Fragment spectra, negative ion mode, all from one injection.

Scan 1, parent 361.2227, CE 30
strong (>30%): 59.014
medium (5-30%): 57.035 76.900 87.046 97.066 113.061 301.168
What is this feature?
Tentative composition C18H33O7-. The spectrum may be mixed. tR 10.5 min.
Fragment ions: 113.061 = C6H9O2-; 97.066 = C6H9O-; 87.046 = C4H7O2-; 59.014 = C2H3O2-; 57.035 = C3H5O-

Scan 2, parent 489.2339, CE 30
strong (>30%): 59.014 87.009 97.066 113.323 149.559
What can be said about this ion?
Tentative composition C23H37O11-. A better scan would help confirm this. The spectrum may be mixed. tR 10.5 min.
Fragment ions: 97.066 = C6H9O-; 87.009 = C3H3O3-; 59.014 = C2H3O2-

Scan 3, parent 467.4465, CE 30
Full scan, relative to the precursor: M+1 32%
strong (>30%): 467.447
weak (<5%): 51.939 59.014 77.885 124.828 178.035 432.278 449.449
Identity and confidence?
Tentative composition C30H59O3-. A better scan would help confirm this. tR 10.5 min.

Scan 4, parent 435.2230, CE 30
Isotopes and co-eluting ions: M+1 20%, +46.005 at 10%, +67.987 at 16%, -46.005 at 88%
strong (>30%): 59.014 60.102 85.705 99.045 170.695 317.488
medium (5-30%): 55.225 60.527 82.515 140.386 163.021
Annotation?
Tentative composition C20H35O10-. A better scan would help confirm this. Some main peaks are unassigned, so the spectrum may be mixed. tR 10.5 min.

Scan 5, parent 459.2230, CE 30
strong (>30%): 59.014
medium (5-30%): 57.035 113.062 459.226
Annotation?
Composition C22H35O10-; not identified further. A better scan would help confirm this. The spectrum may be mixed. tR 10.5 min.
Fragment ions: 459.226 = precursor; 113.062 = C6H9O2-; 59.014 = C2H3O2-; 57.035 = C3H5O-

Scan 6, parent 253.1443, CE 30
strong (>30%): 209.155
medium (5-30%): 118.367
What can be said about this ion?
C14H21O4-; most likely C14H22O4 as [M-H]-. No structure assigned. A better scan would help confirm this. The spectrum may be mixed. tR 10.5 min.
Fragment ions: 209.155 = C13H21O2-
Chance of each structure for C14H22O4 [M-H]-: 0.23 C=C1C(=O)OC(CCCCCCCC)C1C(=O)O; 0.03 4-methyl-2-octyl-5-oxo-2H-furan-3-carboxylic acid, CCCCCCCCC1OC(=O)C(C)=C1C(=O)O; 0.74 other

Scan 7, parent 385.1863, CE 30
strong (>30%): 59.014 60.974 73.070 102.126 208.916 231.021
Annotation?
Tentative composition C19H29O8-. A better scan would help confirm this. The spectrum may be mixed. tR 10.5 min.

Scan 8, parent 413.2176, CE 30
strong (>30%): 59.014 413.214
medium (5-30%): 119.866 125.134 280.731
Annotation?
Tentative composition C21H33O8-. The spectrum may be mixed. tR 10.5 min.
Fragment ions: 413.214 = precursor; 125.134 = C9H17-; 59.014 = C2H3O2-

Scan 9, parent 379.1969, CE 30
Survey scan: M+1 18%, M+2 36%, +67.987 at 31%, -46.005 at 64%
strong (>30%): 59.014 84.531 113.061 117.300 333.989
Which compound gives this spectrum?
Composition C17H31O9-; not identified further. Some main peaks are unassigned, so the spectrum may be mixed. tR 10.5 min.

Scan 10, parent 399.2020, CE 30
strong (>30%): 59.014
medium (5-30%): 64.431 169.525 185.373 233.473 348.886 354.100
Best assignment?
Tentative composition C20H31O8-. Some main peaks are unassigned, so the spectrum may be mixed. The spectrum may be mixed. tR 10.5 min.

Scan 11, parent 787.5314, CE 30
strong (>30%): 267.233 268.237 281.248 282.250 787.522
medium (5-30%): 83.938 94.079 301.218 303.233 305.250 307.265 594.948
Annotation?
Likely the lipid PE 36:3 (C41H76NO8P, [M+HCOO]-). The selected precursor is its M+1 isotope peak. The spectrum may be mixed. tR 10.5 min.

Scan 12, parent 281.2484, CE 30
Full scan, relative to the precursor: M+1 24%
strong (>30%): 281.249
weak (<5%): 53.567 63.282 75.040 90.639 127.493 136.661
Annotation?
Composition C18H33O2-; not identified further. A better scan would help confirm this. tR 10.5 min.

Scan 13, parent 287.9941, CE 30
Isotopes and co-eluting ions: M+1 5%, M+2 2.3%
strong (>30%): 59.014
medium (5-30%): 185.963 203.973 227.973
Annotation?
Mass differences fit C2H4O2 to 227.973. Ranked ion formulas (unconfirmed): C8H8N3O5P2-, score 0.68; C6H11NO8PS-, score 0.20. The first would be C8H9N3O5P2 as [M-H]-. If C8H8N3O5P2-: assigned ions: 227.973 C6H4N3O3P2-, 203.973 C4H4N3O3P2-, 59.014 C2H3O2-. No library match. tR 10.5 min.

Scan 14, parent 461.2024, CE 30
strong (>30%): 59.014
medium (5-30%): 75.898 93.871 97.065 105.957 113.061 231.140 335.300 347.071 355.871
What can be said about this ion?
Composition C21H33O11-; not identified further. A better scan would help confirm this. The spectrum may be mixed. tR 10.5 min.
Fragment ions: 231.140 = C15H19O2-; 113.061 = C6H9O2-; 97.065 = C6H9O-; 59.014 = C2H3O2-

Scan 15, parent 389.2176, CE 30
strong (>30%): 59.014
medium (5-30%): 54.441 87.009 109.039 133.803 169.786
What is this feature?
Composition C19H33O8-; not identified further. The spectrum may be mixed. tR 10.5 min.
Fragment ions: 87.009 = C3H3O3-; 59.014 = C2H3O2-

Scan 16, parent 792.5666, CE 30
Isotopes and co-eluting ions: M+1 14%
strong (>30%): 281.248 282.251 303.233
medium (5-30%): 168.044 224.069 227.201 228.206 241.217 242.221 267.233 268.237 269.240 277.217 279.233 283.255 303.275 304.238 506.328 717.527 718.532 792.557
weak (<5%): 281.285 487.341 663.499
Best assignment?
Tentative composition C42H81NO10P-. The selected precursor is its M+2 isotope peak. tR 10.5 min.

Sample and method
Sample origin: Caenorhabditis elegans
Mass spectrometer: Thermo Orbitrap ID-X Tribrid
Study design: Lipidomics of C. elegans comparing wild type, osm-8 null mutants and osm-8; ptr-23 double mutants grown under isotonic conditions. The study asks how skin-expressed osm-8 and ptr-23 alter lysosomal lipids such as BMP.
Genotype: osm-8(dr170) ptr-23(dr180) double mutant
Medium: NGM plates with OP50, 51 mM NaCl
Material: whole worms (day 1 adults)
Method: negative mode lipidomics, C18
Time: day 1 adult
Project: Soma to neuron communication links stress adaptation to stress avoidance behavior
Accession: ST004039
